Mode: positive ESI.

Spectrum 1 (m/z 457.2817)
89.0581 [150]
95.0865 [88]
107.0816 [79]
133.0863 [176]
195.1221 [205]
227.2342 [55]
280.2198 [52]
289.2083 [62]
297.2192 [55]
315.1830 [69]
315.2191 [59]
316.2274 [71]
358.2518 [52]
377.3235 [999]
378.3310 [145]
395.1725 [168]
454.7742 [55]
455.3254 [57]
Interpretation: [M+H]+ of C21H44O8S; a weak lead is CCCCCCCCCCCCCOCCOCCOCCOCCOS(=O)(=O)O or something close to it. Retention 6.5 min.
Peak assignments: 133.0863 = C6H13O3+; 195.1221 = C8H19O5+; 377.3235 = C21H45O5+ loss of SO3
Chance of each structure for C21H44O8S [M+H]+: 69% CCCCCCCCCCCCCOCCOCCOCCOCCOS(=O)(=O)O; 31% something else

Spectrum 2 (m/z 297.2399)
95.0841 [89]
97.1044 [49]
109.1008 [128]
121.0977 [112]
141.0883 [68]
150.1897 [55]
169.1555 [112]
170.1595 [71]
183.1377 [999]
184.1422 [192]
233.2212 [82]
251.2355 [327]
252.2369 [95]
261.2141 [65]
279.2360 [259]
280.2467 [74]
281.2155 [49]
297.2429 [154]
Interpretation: The ion is C18H33O3+. This scan alone may not settle the call. Retention 6.5 min.
Peak assignments: 95.0841 = C7H11+; 109.1008 = C8H13+ loss of C10H20O3; 183.1377 = C11H19O2+ loss of C7H14O; 251.2355 = C17H31O+ loss of CH2O2; 297.2429 = C18H33O3+ precursor

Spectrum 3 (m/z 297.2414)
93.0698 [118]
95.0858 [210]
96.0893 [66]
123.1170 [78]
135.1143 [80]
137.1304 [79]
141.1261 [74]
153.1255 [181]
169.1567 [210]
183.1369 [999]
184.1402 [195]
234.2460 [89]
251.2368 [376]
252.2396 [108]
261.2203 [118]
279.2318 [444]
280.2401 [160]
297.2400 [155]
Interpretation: C18H33O3+; most likely C18H32O3 as [M+H]+. No structure assigned. Retention 6.6 min.
Peak assignments: 93.0698 = C7H9+; 95.0858 = C7H11+; 123.1170 = C9H15+ loss of C9H18O3; 141.1261 = C9H17O+ loss of C9H16O2; 183.1369 = C11H19O2+ loss of C7H14O; 251.2368 = C17H31O+ loss of CH2O2; 261.2203 = C18H29O+ loss of 2 H2O; 279.2318 = C18H31O2+ loss of H2O; 297.2400 = C18H33O3+ precursor

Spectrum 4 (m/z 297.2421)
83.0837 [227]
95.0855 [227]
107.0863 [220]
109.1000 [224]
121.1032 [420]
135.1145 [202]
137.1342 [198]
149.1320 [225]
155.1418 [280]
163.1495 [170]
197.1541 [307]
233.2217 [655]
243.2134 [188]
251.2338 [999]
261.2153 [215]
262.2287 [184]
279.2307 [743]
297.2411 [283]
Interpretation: The ion is C18H33O3+. Some main peaks are unassigned, so the spectrum may be mixed. Retention 6.6 min.

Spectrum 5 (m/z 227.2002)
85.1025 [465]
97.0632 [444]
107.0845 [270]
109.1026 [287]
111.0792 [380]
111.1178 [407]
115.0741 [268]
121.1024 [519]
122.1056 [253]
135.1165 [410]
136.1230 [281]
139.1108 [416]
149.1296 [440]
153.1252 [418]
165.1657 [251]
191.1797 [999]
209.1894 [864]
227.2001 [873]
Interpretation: The ion is C14H27O2+. This scan alone may not settle the call. Retention 6.7 min.

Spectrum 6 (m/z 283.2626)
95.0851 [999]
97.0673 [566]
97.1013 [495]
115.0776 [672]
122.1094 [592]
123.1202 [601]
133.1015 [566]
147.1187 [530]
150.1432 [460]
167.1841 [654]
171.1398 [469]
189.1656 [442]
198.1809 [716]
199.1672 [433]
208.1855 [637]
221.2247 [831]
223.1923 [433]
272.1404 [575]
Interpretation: The ion is C18H35O2+. Some main peaks are unassigned, so the spectrum may be mixed. Retention 6.7 min.

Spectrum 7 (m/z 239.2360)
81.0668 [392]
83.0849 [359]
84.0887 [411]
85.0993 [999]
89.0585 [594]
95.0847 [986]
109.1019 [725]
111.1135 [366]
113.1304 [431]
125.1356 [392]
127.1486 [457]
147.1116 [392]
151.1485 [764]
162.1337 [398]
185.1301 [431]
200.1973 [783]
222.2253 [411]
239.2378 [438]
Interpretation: C16H31O+; most likely C16H30O as [M+H]+. No structure assigned. Some main peaks are unassigned, so the spectrum may be mixed. Retention 6.7 min.

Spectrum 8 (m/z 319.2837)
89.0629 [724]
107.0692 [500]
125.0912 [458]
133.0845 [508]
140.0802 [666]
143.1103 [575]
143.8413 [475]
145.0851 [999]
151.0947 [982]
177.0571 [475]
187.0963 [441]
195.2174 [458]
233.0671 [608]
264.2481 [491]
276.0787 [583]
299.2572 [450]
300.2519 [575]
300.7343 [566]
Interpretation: The ion is C18H39O4+. This scan alone may not settle the call. Some main peaks are unassigned, so the spectrum may be mixed. Retention 6.9 min.

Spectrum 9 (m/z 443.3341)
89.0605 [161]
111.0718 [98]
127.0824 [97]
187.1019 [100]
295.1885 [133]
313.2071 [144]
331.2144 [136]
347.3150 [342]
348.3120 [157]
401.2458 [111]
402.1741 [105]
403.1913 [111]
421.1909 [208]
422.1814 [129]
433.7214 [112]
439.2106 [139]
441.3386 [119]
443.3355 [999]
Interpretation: By mass alone: 89.0605 C4H9O2+. Often a marker: 89.0605 (polyethylene glycol unit); isomers are possible. Retention 6.9 min.

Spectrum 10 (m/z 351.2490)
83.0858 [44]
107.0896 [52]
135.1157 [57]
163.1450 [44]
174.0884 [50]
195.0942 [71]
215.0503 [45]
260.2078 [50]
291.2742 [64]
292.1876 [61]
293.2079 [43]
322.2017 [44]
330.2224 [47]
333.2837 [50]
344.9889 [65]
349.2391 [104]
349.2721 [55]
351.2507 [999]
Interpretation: The ion is C19H36NaO4+. This ion alone may not settle the call. Retention 6.9 min.

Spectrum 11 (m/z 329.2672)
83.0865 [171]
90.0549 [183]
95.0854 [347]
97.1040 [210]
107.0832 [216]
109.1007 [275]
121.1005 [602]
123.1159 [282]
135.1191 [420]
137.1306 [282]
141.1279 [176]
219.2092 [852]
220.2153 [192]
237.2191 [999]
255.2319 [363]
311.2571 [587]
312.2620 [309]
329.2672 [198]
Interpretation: Likely the lipid MG 16:1 (C19H36O4, [M+H]+). Retention 6.9 min.
Peak assignments: 95.0854 = C7H11+; 109.1007 = C8H13+; 121.1005 = C9H13+; 123.1159 = C9H15+; 141.1279 = C9H17O+ loss of C10H20O3; 219.2092 = C16H27+ loss of C3H10O4; 237.2191 = C16H29O+ loss of C3H8O3; 255.2319 = C16H31O2+ loss of C3H6O2; 311.2571 = C19H35O3+ loss of H2O; 329.2672 = C19H37O4+ precursor

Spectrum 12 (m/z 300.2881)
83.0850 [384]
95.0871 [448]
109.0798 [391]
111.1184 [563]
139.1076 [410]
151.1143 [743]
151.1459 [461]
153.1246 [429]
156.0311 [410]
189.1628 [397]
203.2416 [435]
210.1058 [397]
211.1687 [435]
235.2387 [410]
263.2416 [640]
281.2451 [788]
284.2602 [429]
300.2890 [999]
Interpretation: Tentative composition C18H38NO2+. Some main peaks are unassigned, so the spectrum may be mixed. Retention 6.9 min.

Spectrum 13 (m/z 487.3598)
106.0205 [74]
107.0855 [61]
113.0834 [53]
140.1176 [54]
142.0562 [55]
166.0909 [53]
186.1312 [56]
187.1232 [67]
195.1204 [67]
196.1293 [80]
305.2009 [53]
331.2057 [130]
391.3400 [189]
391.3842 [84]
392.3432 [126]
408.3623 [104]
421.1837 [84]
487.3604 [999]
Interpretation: Tentative composition C25H52NaO7+. This ion alone may not settle the call. Retention 6.9 min.

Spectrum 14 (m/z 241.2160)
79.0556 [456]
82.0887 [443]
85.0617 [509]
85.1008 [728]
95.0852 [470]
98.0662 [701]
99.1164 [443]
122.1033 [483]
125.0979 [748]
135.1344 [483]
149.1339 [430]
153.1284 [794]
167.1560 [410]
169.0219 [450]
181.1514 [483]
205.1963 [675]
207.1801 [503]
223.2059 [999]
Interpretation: The ion is C15H29O2+. Some main peaks are unassigned, so the spectrum may be mixed. Retention 7.0 min.

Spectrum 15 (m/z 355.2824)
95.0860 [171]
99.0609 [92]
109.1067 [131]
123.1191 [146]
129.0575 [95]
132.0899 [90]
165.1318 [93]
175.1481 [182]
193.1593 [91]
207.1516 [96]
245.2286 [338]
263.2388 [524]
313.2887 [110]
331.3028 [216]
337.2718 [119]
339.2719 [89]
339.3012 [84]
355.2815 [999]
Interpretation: The ion is C21H39O4+. Retention 7.1 min.

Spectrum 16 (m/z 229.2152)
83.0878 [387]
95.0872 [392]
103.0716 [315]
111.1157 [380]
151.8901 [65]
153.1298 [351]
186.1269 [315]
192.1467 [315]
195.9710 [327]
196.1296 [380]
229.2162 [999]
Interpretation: Tentative composition C14H29O2+. Some main peaks are unassigned, so the spectrum may be mixed. Retention 7.1 min.

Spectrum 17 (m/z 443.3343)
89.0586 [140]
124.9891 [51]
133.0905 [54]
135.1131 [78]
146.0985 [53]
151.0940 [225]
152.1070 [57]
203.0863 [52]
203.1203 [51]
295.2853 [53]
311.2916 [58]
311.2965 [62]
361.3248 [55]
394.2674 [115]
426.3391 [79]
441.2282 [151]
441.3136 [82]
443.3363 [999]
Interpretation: Tentative composition C23H48NaO6+. This ion alone may not settle the call. Retention 7.2 min.

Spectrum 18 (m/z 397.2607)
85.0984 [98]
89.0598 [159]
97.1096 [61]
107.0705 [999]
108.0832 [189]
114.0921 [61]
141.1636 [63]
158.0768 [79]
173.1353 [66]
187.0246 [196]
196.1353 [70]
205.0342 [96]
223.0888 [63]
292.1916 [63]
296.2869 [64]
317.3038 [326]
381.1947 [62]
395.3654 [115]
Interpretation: Tentative composition C19H41O6S+. Retention 7.2 min.
Peak assignments: 89.0598 = C4H9O2+; 107.0705 = C4H11O3+; 141.1636 = C10H21+; 173.1353 = C10H21S+; 317.3038 = C19H41O3+ loss of SO3
Chance of each structure for C19H40O6S [M+H]+: 20% CCCCCCCCCCCC(CCS(=O)(=O)O)COCCOCCO; 10% CCCCCCC(CCCC)COCCOCCOCCCS(=O)(=O)O; 8% 2-[2-(2-dodecoxyethoxy)ethoxy]ethyl methanesulfonate, CCCCCCCCCCCCOCCOCCOCCOS(C)(=O)=O; 5% 2-(2-pentadecoxyethoxy)ethyl hydrogen sulfate, CCCCCCCCCCCCCCCOCCOCCOS(=O)(=O)O; 57% something else

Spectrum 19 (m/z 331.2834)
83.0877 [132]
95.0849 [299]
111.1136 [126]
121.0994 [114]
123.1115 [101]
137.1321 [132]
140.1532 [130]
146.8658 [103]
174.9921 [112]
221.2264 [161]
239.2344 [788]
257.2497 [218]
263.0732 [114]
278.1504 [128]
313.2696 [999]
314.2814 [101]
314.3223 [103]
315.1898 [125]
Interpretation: The ion is C19H39O4+. This scan alone may not settle the call. Retention 7.2 min.

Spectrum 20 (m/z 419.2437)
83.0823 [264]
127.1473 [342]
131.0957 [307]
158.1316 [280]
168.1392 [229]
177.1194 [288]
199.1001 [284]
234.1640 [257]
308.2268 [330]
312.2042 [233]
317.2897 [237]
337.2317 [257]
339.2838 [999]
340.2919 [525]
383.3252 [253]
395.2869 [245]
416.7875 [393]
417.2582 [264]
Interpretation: Tentative composition C19H40NaO6S+. This ion alone may not settle the call. Some main peaks are unassigned, so the spectrum may be mixed. Retention 7.3 min.

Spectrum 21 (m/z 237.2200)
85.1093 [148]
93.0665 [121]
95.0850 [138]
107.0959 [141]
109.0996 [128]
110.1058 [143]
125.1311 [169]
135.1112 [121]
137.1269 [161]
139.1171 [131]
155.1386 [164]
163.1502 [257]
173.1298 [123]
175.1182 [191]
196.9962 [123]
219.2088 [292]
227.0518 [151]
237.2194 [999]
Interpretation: The ion is C16H29O+. Some main peaks are unassigned, so the spectrum may be mixed. Retention 7.3 min.

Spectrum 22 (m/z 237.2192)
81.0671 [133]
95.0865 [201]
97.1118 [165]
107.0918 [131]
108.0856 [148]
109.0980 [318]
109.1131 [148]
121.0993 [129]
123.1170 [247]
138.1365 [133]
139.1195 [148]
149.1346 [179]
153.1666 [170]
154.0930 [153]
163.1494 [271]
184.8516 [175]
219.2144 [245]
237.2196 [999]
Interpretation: Tentative composition C16H29O+. Some main peaks are unassigned, so the spectrum may be mixed. Retention 7.3 min.

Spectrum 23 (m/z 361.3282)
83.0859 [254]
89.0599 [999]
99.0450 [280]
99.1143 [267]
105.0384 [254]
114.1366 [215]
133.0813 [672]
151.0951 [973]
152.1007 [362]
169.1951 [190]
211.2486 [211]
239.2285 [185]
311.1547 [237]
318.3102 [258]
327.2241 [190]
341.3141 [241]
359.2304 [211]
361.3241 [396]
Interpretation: Tentative composition C21H45O4+. Some main peaks are unassigned, so the spectrum may be mixed. Retention 7.3 min.

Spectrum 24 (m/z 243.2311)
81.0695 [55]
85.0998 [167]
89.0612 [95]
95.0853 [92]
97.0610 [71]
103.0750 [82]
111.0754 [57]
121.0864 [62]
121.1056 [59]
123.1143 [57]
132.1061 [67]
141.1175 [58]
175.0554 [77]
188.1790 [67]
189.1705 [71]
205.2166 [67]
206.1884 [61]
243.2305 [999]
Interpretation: The ion is C15H31O2+. Retention 7.5 min.

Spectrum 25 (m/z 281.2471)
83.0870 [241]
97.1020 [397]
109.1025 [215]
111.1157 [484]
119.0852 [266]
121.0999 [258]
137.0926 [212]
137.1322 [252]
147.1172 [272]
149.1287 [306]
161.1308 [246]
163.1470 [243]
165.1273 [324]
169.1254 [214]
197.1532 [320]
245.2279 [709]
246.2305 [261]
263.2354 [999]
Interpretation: The ion is C18H33O2+. Retention 7.5 min.

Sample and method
Source: Homo sapiens
Instrument: maXis
Clinical group: healthy
Method: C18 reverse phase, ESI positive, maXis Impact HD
Extract: ethanol-water (1:1)
Material: skin swab, middle finger
Project: Forensic study, swabs of hands and objects, 80 volunteers.
Keywords: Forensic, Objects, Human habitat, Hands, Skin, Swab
